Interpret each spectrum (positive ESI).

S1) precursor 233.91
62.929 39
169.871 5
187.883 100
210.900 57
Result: Likely inorganic or metal-containing ion. Estimated probability 0.80. Retention 554 s.

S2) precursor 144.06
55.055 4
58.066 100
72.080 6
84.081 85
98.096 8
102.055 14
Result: Low-mass fragments fit 84.081 C5H10N+, 58.066 C3H8N+. Often a marker: 84.081 (lysine or pipecolate immonium); isomers are possible. No formula scored well. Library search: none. Retention 555 s.

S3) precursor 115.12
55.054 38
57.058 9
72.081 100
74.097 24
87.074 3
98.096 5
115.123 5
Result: No formula scored well. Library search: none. Retention 556 s.

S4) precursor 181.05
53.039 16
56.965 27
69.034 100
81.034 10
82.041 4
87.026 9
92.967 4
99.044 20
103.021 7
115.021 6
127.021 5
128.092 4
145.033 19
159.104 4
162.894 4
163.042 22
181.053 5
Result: Low-mass fragments fit 99.044 C5H7O2+, 81.034 C5H5O+, 69.034 C4H5O+, 53.039 C4H5+. No formula scored well. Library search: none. Retention 556 s.

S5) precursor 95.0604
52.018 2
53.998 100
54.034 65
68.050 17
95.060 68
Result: Low-mass fragments fit 68.050 C4H6N+, 54.034 C3H4N+. No formula scored well. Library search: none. Retention 557 s.

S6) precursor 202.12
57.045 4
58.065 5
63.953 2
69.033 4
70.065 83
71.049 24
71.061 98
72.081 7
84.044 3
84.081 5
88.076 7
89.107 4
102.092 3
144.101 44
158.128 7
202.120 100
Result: Low-mass fragments fit 158.128 C7H16N3O+, 88.076 C4H10NO+, 72.081 C4H10N+, 71.061 C3H7N2+, 71.049 C4H7O+, 70.065 C4H8N+. Often a marker: 70.065 (proline immonium); isomers are possible. No formula scored well. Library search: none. Retention 559 s.

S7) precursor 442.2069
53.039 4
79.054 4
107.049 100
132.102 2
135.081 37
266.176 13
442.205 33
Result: Low-mass fragments fit 107.049 C7H7O+. No formula scored well. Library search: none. Retention 560 s.

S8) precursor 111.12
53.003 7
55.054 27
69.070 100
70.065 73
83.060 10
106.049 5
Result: No formula scored well. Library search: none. Retention 560 s.

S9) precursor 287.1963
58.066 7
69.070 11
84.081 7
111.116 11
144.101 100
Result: The ion at 144.101 would be the monomer if this is a proton-bound dimer. Low-mass fragments fit 111.116 C8H15+, 84.081 C5H10N+, 69.070 C5H9+, 58.066 C3H8N+. No formula scored well. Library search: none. Retention 561 s.

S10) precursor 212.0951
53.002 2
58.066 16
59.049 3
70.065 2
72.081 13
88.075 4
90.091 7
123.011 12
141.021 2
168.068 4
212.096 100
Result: Low-mass fragments fit 90.091 C4H12NO+, 88.075 C4H10NO+, 72.081 C4H10N+, 70.065 C4H8N+, 59.049 C3H7O+, 58.066 C3H8N+. No formula scored well. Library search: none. Retention 563 s.

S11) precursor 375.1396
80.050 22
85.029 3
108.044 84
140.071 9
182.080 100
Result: Low-mass fragments fit 140.071 C7H10NO2+, 108.044 C6H6NO+, 80.050 C5H6N+. No formula scored well. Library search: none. Retention 565 s.

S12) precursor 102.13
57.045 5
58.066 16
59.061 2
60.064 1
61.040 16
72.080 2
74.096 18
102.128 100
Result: Low-mass fragments fit 58.066 C3H8N+. No formula scored well. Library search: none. Retention 567 s.

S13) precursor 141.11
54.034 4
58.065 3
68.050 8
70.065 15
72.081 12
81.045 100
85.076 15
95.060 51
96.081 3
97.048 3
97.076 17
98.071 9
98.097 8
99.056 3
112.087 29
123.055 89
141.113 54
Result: Low-mass fragments fit 72.081 C4H10N+. No formula scored well. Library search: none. Retention 568 s.

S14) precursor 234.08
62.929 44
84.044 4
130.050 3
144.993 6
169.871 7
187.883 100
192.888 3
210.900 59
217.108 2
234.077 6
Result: Likely inorganic or metal-containing ion. Estimated probability 0.80. Retention 568 s.

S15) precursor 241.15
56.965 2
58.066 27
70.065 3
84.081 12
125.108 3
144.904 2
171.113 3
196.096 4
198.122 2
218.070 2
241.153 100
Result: Low-mass fragments fit 125.108 C7H13N2+, 84.081 C5H10N+, 58.066 C3H8N+. Often a marker: 84.081 (lysine or pipecolate immonium); isomers are possible. No formula scored well. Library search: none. Retention 569 s.

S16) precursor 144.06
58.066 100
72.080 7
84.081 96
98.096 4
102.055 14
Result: Low-mass fragments fit 84.081 C5H10N+, 58.066 C3H8N+. Often a marker: 84.081 (lysine or pipecolate immonium); isomers are possible. No formula scored well. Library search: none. Retention 571 s.

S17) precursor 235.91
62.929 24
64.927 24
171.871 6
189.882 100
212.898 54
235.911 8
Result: Likely inorganic or metal-containing ion. Estimated probability 0.80. Retention 572 s.

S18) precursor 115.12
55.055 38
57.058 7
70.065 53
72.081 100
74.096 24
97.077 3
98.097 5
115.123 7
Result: No formula scored well. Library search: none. Retention 572 s.

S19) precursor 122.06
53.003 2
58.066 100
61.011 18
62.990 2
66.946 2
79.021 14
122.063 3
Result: Low-mass fragments fit 58.066 C3H8N+. No formula scored well. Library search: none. Retention 573 s.

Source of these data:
Organism or sample type: Homo sapiens
MS platform: Q Exactive
Study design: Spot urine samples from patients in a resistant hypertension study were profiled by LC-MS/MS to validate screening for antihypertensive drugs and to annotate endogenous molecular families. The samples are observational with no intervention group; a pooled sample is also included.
This injection: smoking: ExSmoker; material: urine; clinical group: resistant hypertension patients; method: pHILIC, Q Exactive, positive mode MS/MS; extract: chloroform/methanol/water (1:3:1)
Dataset: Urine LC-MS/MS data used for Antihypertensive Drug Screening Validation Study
